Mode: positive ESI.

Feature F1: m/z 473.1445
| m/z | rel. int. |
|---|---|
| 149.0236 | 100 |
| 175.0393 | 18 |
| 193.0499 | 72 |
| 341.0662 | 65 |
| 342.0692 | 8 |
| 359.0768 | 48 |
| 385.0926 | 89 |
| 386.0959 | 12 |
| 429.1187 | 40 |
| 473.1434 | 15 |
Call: Tentatively O=C1OCCOCCOC(=O)c2cccc(c2)C(=O)OCCOCCOC(=O)c2cccc1c2 or a related isomer (C24H24O10, [M+H]+). Likely class: Carboxylic acids and derivatives. tR 11.7 min.
Ranked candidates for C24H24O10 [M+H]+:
- O=C1OCCOCCOC(=O)c2ccc(cc2)C(=O)OCCOCCOC(=O)c2ccc1cc2: 30%
- O=C1OCCOCCOC(=O)c2cccc(c2)C(=O)OCCOCCOC(=O)c2cccc1c2: 10%
- O=C1OCCOCCOC(=O)c2ccccc2C(=O)OCCOCCOC(=O)c2ccccc21: 5%
- other: 55%
Peaks:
- 149.0236 = C8H5O3+
- 175.0393 = C10H7O3+
- 193.0499 = C10H9O4+
- 341.0662 = C18H13O7+ loss of C6H12O3
- 359.0768 = C18H15O8+ loss of C6H10O2
- 385.0926 = C20H17O8+ loss of C4H8O2
- 429.1187 = C22H21O9+ loss of C2H4O
- 473.1434 = C24H25O10+ precursor

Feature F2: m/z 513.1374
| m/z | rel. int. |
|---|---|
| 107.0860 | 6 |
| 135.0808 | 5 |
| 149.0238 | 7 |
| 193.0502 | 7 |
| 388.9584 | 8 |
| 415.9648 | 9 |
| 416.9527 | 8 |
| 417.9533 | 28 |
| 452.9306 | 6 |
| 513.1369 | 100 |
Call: Ion formula probably C24H26NaO11+. This scan alone may not settle the call. tR 11.8 min.

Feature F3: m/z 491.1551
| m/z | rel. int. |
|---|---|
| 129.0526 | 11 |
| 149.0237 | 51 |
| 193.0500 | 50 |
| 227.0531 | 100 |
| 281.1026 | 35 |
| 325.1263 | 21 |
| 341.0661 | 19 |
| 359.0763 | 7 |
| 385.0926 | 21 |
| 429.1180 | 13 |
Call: Composition C24H27O11+; not identified further. Likely class: Carboxylic acids and derivatives. This scan alone may not settle the call. tR 11.9 min.
Peaks:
- 149.0237 = C8H5O3+
- 193.0500 = C10H9O4+
- 281.1026 = C14H17O6+
- 341.0661 = C18H13O7+ loss of C6H14O4
- 359.0763 = C18H15O8+ loss of C6H12O3
- 385.0926 = C20H17O8+ loss of C4H10O3
- 429.1180 = C22H21O9+ loss of C2H6O2

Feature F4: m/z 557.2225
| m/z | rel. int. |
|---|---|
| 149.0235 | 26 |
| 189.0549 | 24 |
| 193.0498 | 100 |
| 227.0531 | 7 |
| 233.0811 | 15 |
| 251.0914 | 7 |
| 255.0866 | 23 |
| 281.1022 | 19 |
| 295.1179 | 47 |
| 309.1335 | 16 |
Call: Ranked ion formulas (unconfirmed): C24H38NaO13+, score 0.09. tR 12.0 min.

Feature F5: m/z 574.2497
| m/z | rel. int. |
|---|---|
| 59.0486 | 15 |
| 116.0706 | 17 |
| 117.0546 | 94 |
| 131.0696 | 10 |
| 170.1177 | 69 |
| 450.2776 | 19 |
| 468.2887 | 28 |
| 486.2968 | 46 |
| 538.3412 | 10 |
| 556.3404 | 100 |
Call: Composition C26H40NO13+; not identified further. Another ion of the same compound would help confirm this. tR 12.0 min.

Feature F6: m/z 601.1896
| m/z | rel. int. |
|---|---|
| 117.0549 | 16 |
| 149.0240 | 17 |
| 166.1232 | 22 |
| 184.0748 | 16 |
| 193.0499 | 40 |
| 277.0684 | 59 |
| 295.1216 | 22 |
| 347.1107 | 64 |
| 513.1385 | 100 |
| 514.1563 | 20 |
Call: C28H34NaO13+; most likely C28H34O13 as [M+Na]+. No structure assigned. This scan alone may not settle the call. tR 12.2 min.
Ranked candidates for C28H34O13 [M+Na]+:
- O=C(OCCOCCO)c1ccccc1C(=O)OCCOCCOC(=O)c1ccccc1C(=O)OCCOCCO: 20%
- O=C(OCCOCCO)c1ccc(C(=O)OCCOCCOC(=O)c2ccc(C(=O)OCCOCCO)cc2)cc1 (in silico): 12%
- O=C(OCCOCCO)c1cccc(C(=O)OCCOCCOC(=O)c2cccc(C(=O)OCCOCCO)c2)c1 (in silico): 3%
- other: 65%
Peaks:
- 117.0549 = C5H9O3+
- 149.0240 = C8H5O3+
- 193.0499 = C10H9O4+
- 277.0684 = C12H14NaO6+
- 347.1107 = C16H20NaO7+

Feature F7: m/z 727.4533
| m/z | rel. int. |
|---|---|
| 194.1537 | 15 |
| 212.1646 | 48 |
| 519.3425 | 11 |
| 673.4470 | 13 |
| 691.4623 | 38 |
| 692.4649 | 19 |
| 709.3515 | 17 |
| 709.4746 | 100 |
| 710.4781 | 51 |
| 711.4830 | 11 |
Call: Ion formula probably C41H63N2O9+. This scan alone may not settle the call. tR 12.2 min.

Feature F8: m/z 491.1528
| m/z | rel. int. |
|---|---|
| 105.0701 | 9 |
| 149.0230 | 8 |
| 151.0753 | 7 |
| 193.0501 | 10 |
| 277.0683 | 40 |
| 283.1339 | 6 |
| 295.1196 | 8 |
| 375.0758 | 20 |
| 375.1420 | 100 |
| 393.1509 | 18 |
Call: C22H28NaO11+; most likely C22H28O11 as [M+Na]+. No structure assigned. tR 12.3 min.
Peaks:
- 105.0701 = C8H9+
- 149.0230 = C8H5O3+
- 151.0753 = C9H11O2+
- 193.0501 = C10H9O4+
- 277.0683 = C12H14NaO6+
- 283.1339 = C18H19O3+
- 375.1420 = C18H24NaO7+ loss of C4H4O4
- 393.1509 = C18H26NaO8+ loss of C4H2O3

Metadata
Source given for the study: environmental samples
Mass spectrometer: Q Exactive
Preparation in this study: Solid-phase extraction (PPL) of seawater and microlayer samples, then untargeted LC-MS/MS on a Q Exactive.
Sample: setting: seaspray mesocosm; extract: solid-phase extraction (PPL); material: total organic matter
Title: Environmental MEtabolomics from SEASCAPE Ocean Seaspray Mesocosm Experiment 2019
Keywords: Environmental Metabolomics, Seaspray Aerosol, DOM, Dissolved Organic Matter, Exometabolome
